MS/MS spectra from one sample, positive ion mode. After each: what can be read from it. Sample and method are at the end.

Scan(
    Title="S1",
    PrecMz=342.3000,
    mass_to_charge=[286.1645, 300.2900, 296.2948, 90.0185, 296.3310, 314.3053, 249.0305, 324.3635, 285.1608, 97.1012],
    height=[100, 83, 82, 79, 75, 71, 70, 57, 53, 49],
    ann=["", "C18H38NO2+", "C19H38NO+", "C2H4NO3+", "", "C19H40NO2+", "", "", "", "C7H13+"]
)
Likely formula C20H39NO3 ([M+H]+, ion C20H40NO3+). (p = 0.92). RT = 45.3 min

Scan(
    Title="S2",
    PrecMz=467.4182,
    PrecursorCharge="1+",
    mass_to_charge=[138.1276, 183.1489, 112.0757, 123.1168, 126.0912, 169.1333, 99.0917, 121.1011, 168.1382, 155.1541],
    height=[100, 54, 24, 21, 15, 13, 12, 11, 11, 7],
    ann=["C9H16N+", "C10H19N2O+", "C6H10NO+", "C9H15+", "C7H12NO+", "C9H17N2O+", "C5H11N2+", "C9H13+", "C10H18NO+", "C9H19N2+"]
)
Likely formula C28H54N2O3 ([M+H]+, ion C28H55N2O3+). (p = 0.86). RT = 47.0 min

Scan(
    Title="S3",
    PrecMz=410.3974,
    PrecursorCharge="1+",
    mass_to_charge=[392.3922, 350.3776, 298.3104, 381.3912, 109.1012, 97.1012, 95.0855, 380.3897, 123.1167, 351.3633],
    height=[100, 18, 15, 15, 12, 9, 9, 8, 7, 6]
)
Likely formula C26H51NO2 ([M+H]+, ion C26H52NO2+). RT = 46.7 min

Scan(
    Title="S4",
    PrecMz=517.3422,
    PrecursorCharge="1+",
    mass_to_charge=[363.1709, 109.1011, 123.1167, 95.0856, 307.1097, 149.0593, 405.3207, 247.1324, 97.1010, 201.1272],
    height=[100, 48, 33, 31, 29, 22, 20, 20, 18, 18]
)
By mass alone: 123.1167 C9H15+, 109.1011 C8H13+, 97.1010 C7H13+, 95.0856 C7H11+. Formula: undetermined. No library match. RT = 47.1 min

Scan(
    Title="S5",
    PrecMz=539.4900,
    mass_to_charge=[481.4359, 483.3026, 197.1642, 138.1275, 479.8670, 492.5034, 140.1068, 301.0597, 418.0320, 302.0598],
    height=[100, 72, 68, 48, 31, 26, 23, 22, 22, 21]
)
By mass alone: 138.1275 C9H16N+. Formula: undetermined. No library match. RT = 47.5 min

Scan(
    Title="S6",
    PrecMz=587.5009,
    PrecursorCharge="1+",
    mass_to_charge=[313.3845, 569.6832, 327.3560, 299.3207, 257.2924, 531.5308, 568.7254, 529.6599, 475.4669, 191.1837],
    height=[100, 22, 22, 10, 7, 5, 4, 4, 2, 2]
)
Tentative composition C38H67O4+. A better scan would help confirm this. Much of the strong signal is not assigned to this ion. RT = 47.8 min

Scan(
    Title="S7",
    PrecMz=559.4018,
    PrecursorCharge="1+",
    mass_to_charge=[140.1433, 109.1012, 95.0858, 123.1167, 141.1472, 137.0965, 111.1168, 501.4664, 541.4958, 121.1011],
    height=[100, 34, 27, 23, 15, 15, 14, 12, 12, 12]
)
By mass alone: 140.1433 C9H18N+, 137.0965 C9H13O+, 123.1167 C9H15+, 121.1011 C9H13+, 111.1168 C8H15+, 109.1012 C8H13+, 95.0858 C7H11+. Formula: undetermined. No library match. RT = 46.0 min

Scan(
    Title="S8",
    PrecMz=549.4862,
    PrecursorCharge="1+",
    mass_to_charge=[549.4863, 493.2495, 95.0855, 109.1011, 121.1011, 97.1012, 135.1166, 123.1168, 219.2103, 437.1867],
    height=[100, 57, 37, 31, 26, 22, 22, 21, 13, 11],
    ann=["precursor", "", "C7H11+", "C8H13+", "C9H13+", "C7H13+", "C10H15+", "C9H15+", "C16H27+", ""]
)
The ion is C35H65O4+. Likely class: Glycerolipids. (p = 0.99). RT = 47.3 min

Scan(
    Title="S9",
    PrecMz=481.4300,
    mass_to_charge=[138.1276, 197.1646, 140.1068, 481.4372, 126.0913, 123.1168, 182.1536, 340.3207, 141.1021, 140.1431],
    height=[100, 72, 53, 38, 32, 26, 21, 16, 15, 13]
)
By mass alone: 140.1431 C9H18N+, 138.1276 C9H16N+, 123.1168 C9H15+. Formula: undetermined. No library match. RT = 47.4 min

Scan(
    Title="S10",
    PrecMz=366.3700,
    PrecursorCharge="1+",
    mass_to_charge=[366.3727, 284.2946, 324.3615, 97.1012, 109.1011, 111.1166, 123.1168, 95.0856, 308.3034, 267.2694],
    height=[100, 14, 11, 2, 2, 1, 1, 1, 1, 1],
    ann=["precursor", "C18H38NO+", "C22H46N+", "C7H13+", "C8H13+", "C8H15+", "C9H15+", "C7H11+", "", "C18H35O+"]
)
Tentative composition C24H48NO+. (p = 0.71). RT = 44.9 min

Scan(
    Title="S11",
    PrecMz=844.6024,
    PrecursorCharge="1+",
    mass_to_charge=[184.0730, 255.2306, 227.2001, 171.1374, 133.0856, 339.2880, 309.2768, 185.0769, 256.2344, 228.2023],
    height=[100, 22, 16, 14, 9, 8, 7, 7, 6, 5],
    ann=["C5H15NO4P+", "C16H31O2+", "C14H27O2+", "C10H19O2+", "", "C21H39O3+", "C20H37O2+", "", "", ""]
)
Tentative composition C46H87NO10P+. (p = 0.51). RT = 45.8 min

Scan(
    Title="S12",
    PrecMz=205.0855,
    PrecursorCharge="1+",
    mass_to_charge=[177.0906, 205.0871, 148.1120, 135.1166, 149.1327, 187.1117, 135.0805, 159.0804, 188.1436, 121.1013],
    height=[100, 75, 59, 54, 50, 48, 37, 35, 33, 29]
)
Tentative composition C12H13O3+. A better scan would help confirm this. RT = 45.9 min

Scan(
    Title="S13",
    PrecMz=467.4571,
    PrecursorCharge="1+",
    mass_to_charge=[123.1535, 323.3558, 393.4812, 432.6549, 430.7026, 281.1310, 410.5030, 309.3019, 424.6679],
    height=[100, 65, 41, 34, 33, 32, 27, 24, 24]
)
Tentative composition C29H59N2O2+. A better scan would help confirm this. RT = 46.0 min

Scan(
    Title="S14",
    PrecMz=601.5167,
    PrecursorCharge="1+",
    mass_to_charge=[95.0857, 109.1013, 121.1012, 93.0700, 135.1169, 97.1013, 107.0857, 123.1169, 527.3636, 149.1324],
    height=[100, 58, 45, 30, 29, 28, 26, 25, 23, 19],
    ann=["C7H11+", "C8H13+", "C9H13+", "C7H9+", "C10H15+", "C7H13+", "C8H11+", "C9H15+", "", "C11H17+"]
)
Likely formula C39H70O5 ([M+H-H2O]+, ion C39H69O4+). Likely class: Glycerolipids. (p = 0.87). RT = 47.2 min

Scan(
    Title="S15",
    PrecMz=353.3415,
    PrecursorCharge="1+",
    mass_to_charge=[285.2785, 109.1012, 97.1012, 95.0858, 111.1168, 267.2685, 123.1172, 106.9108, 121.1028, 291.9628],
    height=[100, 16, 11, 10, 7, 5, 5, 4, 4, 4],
    ann=["C18H37O2+", "C8H13+", "C7H13+", "C7H11+", "C8H15+", "C18H35O+", "C9H15+", "", "", ""]
)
Likely formula C23H44O2 ([M+H]+, ion C23H45O2+). (p = 0.88). RT = 45.5 min

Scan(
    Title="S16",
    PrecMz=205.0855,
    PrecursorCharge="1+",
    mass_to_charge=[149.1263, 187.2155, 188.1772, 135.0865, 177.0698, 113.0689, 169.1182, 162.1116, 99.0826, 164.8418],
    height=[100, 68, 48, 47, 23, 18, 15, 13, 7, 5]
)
Tentative composition C12H13O3+. A better scan would help confirm this. Much of the strong signal is not assigned to this ion. RT = 44.9 min

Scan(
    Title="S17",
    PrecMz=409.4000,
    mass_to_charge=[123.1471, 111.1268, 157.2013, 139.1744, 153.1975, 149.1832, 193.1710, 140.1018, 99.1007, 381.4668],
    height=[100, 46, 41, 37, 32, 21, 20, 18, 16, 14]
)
The ion is C27H53O2+. A better scan would help confirm this. Much of the strong signal is not assigned to this ion. RT = 47.3 min

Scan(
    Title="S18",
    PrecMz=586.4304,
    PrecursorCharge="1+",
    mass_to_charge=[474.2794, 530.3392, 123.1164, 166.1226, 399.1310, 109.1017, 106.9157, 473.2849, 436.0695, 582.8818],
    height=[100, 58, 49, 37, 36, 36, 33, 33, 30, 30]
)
By mass alone: 123.1164 C9H15+, 109.1017 C8H13+. Formula: undetermined. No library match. RT = 45.0 min

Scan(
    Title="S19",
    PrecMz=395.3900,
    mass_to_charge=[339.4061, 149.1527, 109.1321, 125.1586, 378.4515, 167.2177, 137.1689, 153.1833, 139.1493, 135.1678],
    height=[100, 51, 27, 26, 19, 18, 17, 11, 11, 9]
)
The ion is C26H51O2+. A better scan would help confirm this. Much of the strong signal is not assigned to this ion. RT = 45.1 min

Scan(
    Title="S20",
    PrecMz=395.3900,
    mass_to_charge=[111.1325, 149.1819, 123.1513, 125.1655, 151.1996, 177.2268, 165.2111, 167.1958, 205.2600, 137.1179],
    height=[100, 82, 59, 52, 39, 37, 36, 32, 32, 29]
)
The ion is C26H51O2+. A better scan would help confirm this. Much of the strong signal is not assigned to this ion. RT = 46.2 min

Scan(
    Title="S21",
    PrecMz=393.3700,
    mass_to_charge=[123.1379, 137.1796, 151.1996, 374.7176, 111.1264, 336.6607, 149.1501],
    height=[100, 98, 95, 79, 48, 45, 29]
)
Tentative composition C26H49O2+. A better scan would help confirm this. Much of the strong signal is not assigned to this ion. RT = 45.5 min

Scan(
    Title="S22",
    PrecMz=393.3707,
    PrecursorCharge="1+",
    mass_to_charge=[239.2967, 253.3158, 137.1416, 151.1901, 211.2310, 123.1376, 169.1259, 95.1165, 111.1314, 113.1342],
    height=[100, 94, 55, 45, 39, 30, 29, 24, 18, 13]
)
Tentative composition C26H49O2+. A better scan would help confirm this. Much of the strong signal is not assigned to this ion. RT = 46.5 min

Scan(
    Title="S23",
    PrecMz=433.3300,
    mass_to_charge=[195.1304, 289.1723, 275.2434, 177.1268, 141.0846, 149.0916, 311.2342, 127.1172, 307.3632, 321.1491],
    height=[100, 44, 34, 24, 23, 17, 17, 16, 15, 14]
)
Tentative composition C27H45O4+. A better scan would help confirm this. Much of the strong signal is not assigned to this ion. RT = 45.0 min

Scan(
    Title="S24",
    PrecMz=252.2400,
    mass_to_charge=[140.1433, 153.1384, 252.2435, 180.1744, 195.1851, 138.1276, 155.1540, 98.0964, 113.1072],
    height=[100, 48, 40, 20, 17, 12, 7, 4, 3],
    ann=["C9H18N+", "C9H17N2+", "precursor", "C12H22N+", "C12H23N2+", "C9H16N+", "C9H19N2+", "", ""]
)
Likely formula C15H29N3 ([M+H]+, ion C15H30N3+). (p = 0.76). RT = 47.7 min

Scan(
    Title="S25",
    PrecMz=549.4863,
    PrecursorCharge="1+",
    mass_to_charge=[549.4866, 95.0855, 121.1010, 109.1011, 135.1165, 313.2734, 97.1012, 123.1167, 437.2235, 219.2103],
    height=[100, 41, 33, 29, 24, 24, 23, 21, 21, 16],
    ann=["precursor", "C7H11+", "C9H13+", "C8H13+", "C10H15+", "C19H37O3+", "C7H13+", "C9H15+", "", "C16H27+"]
)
Likely formula C35H66O5 ([M+H-H2O]+, ion C35H65O4+). (p = 0.90). RT = 46.3 min

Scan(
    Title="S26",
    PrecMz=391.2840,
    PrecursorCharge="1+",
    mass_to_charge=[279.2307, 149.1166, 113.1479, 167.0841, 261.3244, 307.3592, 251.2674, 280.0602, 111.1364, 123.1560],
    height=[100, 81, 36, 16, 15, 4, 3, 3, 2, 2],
    ann=["C18H31O2+", "C7H17O3+", "", "", "", "", "", "", "", ""]
)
Tentative composition C24H39O4+. (p = 0.76). RT = 45.6 min

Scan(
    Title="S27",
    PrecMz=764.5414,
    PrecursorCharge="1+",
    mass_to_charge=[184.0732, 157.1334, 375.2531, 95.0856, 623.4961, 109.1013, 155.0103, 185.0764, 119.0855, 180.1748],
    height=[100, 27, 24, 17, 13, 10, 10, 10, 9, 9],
    ann=["C5H15NO4P+", "", "C23H35O4+", "C7H11+", "", "C8H13+", "C3H8O5P+", "", "C9H11+", "C12H22N+"]
)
Tentative composition C40H79NO10P+. A better scan would help confirm this. (p = 0.71). RT = 47.2 min

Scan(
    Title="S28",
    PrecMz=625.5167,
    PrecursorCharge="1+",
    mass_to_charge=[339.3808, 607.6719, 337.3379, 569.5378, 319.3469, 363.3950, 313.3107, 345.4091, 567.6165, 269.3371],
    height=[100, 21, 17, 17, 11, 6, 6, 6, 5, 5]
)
The ion is C41H69O4+. A better scan would help confirm this. Much of the strong signal is not assigned to this ion. RT = 47.2 min

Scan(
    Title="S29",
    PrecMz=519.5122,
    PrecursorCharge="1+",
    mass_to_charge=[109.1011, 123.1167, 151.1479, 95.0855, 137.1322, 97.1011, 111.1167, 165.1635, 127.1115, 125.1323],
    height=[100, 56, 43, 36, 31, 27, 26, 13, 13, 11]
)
Tentative formulas, best first: C35H67O2+, score 0.72. Under C35H67O2+: fragments: 165.1635 C12H21+, 151.1479 C11H19+, 137.1322 C10H17+, 127.1115 C8H15O+, 125.1323 C9H17+, 123.1167 C9H15+, 111.1167 C8H15+, 109.1011 C8H13+, 97.1011 C7H13+, 95.0855 C7H11+. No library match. RT = 45.7 min

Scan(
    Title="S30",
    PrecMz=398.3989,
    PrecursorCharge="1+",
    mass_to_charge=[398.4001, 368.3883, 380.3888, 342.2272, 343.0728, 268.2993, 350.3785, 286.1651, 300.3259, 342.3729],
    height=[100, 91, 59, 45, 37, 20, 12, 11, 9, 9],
    ann=["precursor", "C24H50NO+", "C25H50NO+", "", "", "C18H38N+", "C24H48N+", "", "C19H42NO+", "C22H48NO+"]
)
Likely formula C25H51NO2 ([M+H]+, ion C25H52NO2+). (p = 0.88). RT = 45.3 min

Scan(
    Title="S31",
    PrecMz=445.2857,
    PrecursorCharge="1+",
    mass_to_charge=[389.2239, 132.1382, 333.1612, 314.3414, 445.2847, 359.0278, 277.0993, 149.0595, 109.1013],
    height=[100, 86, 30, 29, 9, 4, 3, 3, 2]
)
Neutral losses: C4H8 to 389.2239. By mass alone: 132.1382 C7H18NO+. Formula: undetermined. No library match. RT = 46.1 min

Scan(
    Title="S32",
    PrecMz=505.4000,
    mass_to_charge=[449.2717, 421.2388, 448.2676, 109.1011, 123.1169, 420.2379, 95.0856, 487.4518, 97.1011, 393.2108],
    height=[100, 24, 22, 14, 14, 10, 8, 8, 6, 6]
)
By mass alone: 123.1169 C9H15+, 109.1011 C8H13+, 97.1011 C7H13+, 95.0856 C7H11+. Formula: undetermined. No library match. RT = 46.5 min

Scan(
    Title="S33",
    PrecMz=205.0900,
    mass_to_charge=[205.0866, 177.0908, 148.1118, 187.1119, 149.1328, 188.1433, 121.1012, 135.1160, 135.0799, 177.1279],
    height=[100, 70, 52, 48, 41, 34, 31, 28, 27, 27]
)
Formula: undetermined. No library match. RT = 47.1 min

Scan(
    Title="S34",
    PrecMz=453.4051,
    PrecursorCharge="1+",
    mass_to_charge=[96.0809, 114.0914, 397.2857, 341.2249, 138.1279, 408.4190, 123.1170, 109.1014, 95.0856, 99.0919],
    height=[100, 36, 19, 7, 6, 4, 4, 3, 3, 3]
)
By mass alone: 138.1279 C9H16N+, 96.0809 C6H10N+. Tentative formulas, best first: C27H53N2O3+, score 0.25. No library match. RT = 45.8 min

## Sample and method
Species: Homo sapiens
Instrument: LTQ Orbitrap Velos
This injection: method: lipidomics LC-MS/MS positive mode, HSS T3 column, LTQ Orbitrap Velos; treatment: icMERS-CoV infection; time: 24 h; material: primary human airway epithelial cells
Project: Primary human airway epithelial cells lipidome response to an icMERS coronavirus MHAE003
